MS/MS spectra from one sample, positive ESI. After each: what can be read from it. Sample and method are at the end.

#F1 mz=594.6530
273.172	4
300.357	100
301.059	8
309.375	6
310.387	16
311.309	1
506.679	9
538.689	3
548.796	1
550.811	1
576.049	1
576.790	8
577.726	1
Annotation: Ion formula C40H84NO+; adduct and structure open. A better scan would help confirm this. Much of the strong signal is not assigned to this ion. Eluted at 73.1 min.

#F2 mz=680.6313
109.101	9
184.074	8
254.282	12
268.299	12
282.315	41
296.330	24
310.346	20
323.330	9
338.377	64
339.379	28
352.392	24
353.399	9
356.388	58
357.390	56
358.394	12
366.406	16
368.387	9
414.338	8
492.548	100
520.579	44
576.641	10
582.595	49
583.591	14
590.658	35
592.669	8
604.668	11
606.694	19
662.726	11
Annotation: Ranked ion formulas (unconfirmed): C46H82NO2+, score 0.58. Top candidate: [M+NH4]+ of C46H78O2. Under C46H82NO2+: assigned ions: 582.595 C41H76N+, 520.579 C36H74N+, 492.548 C34H70N+, 414.338 C27H44NO2+, 368.387 C24H50NO+, 366.406 C25H52N+, 356.388 C23H50NO+, 352.392 C24H50N+, 338.377 C23H48N+, 323.330 C22H43O+, 310.346 C21H44N+, 296.330 C20H42N+, 282.315 C19H40N+, 268.299 C18H38N+, 254.282 C17H36N+, 109.101 C8H13+. Eluted at 72.7 min.

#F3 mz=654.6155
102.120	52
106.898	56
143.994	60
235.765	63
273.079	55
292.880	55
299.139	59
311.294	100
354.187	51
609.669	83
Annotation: Ion formula probably C44H80NO2+. Eluted at 72.5 min.

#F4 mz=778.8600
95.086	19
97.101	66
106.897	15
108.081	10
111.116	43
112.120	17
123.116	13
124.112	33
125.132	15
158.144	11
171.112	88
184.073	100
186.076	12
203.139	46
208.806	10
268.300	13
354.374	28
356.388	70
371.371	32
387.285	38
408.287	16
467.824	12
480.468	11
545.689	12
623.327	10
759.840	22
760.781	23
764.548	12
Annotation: Low-mass fragments fit 125.132 C9H17+, 124.112 C8H14N+, 111.116 C8H15+, 108.081 C7H10N+, 97.101 C7H13+, 95.086 C7H11+. Eluted at 72.7 min.

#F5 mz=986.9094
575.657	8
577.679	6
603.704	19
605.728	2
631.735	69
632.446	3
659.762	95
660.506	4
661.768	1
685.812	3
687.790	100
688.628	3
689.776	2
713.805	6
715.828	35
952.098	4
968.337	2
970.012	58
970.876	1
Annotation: Ion formula probably C63H120NO6+. Eluted at 72.9 min.

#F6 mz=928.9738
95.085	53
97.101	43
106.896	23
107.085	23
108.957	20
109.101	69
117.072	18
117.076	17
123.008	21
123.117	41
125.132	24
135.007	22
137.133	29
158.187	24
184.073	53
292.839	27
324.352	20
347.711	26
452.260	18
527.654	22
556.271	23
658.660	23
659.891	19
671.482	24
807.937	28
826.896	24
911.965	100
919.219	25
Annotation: Low-mass fragments fit 137.133 C10H17+, 125.132 C9H17+, 123.117 C9H15+, 109.101 C8H13+, 107.085 C8H11+, 97.101 C7H13+, 95.085 C7H11+. Eluted at 73.1 min.

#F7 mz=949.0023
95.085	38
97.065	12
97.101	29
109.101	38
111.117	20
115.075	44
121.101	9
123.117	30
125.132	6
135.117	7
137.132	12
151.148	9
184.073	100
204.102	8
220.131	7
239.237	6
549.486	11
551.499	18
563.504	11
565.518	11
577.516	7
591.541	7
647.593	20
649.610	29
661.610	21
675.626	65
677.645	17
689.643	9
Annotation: Low-mass fragments fit 151.148 C11H19+, 137.132 C10H17+, 135.117 C10H15+, 125.132 C9H17+, 123.117 C9H15+, 121.101 C9H13+, 111.117 C8H15+, 109.101 C8H13+, 97.101 C7H13+, 95.085 C7H11+. Eluted at 73.2 min.

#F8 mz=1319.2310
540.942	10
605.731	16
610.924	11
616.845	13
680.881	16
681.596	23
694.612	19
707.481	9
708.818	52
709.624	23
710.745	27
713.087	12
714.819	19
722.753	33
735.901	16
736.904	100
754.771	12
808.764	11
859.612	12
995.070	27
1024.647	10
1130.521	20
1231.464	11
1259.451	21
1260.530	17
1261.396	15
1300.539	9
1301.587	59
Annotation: Ion formula probably C90H160NO4+. This ion alone may not settle the call. Much of the strong signal is not assigned to this ion. Eluted at 72.8 min.

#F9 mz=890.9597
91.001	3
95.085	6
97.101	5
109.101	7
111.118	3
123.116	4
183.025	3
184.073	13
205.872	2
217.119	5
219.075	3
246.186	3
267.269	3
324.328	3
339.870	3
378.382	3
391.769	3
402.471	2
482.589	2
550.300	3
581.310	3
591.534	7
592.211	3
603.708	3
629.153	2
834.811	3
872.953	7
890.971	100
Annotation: Precursor loses H2O to 872.953. Low-mass fragments fit 123.116 C9H15+, 111.118 C8H15+, 109.101 C8H13+, 97.101 C7H13+, 95.085 C7H11+. Eluted at 73.0 min.

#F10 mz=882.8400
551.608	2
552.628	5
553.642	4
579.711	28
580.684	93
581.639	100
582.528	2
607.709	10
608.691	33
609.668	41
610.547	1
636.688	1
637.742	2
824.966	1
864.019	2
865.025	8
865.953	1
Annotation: Ion formula probably C55H110NO6+. The selected precursor is its M+2 isotope peak. Eluted at 72.5 min.

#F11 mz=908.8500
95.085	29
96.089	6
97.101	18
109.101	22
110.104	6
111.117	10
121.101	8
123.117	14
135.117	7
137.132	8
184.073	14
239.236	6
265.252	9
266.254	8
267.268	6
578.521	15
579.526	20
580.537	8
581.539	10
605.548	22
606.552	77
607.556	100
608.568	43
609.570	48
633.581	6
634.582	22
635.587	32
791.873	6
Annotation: Low-mass fragments fit 137.132 C10H17+, 135.117 C10H15+, 123.117 C9H15+, 121.101 C9H13+, 111.117 C8H15+, 109.101 C8H13+, 97.101 C7H13+, 95.085 C7H11+. Eluted at 72.5 min.

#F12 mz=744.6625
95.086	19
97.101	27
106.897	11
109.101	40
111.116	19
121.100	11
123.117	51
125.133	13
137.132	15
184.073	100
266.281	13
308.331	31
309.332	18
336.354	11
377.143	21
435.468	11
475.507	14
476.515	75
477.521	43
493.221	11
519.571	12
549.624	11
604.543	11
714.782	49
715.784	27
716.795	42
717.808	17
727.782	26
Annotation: Ranked ion formulas (unconfirmed): C44H91NO5P+, score 0.09. Low-mass fragments fit 137.132 C10H17+, 125.133 C9H17+, 123.117 C9H15+, 111.116 C8H15+, 109.101 C8H13+, 97.101 C7H13+, 95.086 C7H11+. Eluted at 72.6 min.

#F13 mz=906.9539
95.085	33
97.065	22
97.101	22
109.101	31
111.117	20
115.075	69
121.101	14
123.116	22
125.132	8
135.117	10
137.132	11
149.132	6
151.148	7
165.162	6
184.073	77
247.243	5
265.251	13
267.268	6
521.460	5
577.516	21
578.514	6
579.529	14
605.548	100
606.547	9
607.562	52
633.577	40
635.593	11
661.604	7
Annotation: Low-mass fragments fit 151.148 C11H19+, 137.132 C10H17+, 135.117 C10H15+, 125.132 C9H17+, 123.116 C9H15+, 121.101 C9H13+, 111.117 C8H15+, 109.101 C8H13+, 97.101 C7H13+, 95.085 C7H11+. Eluted at 72.7 min.

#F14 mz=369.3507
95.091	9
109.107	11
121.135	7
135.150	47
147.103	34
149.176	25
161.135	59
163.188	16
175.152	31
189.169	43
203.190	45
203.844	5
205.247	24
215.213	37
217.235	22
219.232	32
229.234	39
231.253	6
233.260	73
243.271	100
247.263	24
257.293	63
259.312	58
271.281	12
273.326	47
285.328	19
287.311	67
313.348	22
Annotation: Ion formula C27H45+; adduct and structure open. A better scan would help confirm this. Much of the strong signal is not assigned to this ion. Eluted at 73.0 min.

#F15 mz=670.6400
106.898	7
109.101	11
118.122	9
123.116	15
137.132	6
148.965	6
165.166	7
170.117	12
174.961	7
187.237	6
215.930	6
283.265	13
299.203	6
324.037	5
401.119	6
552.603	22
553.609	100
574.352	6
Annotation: Ion formula probably C45H82NO2+. The selected precursor is its M+2 isotope peak. Eluted at 72.8 min.

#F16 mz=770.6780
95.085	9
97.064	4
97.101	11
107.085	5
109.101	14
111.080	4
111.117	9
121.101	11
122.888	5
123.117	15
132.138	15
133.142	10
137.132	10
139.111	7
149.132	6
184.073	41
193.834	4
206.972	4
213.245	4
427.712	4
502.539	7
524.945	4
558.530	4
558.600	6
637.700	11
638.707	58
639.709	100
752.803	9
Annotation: Low-mass fragments fit 149.132 C11H17+, 137.132 C10H17+, 132.138 C7H18NO+, 123.117 C9H15+, 121.101 C9H13+, 111.117 C8H15+, 109.101 C8H13+, 107.085 C8H11+, 97.101 C7H13+, 95.085 C7H11+. Eluted at 72.6 min.

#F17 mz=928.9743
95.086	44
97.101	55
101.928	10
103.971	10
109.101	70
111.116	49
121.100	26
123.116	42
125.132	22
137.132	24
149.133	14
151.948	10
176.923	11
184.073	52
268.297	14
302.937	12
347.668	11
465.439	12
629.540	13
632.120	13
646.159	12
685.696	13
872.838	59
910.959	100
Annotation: Precursor loses H2O to 910.959. Low-mass fragments fit 149.133 C11H17+, 125.132 C9H17+, 123.116 C9H15+, 111.116 C8H15+, 109.101 C8H13+, 97.101 C7H13+, 95.086 C7H11+. Eluted at 73.2 min.

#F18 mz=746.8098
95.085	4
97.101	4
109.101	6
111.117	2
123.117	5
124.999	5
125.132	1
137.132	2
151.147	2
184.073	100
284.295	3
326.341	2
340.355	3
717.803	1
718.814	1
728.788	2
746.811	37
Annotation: Low-mass fragments fit 123.117 C9H15+, 109.101 C8H13+. Eluted at 72.5 min.

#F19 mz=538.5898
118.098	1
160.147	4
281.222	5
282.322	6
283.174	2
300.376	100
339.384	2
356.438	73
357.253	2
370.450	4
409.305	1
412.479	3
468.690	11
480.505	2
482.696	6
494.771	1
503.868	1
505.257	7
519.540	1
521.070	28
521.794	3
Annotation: Ion formula C36H76NO+; adduct and structure open. A better scan would help confirm this. Eluted at 72.5 min.

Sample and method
Source: Homo sapiens
Mass spectrometer: LTQ Orbitrap Velos
Method: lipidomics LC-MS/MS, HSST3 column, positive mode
Time: 48 h
Treatment: mock infection (control)
Material: primary lung fibroblasts
Title: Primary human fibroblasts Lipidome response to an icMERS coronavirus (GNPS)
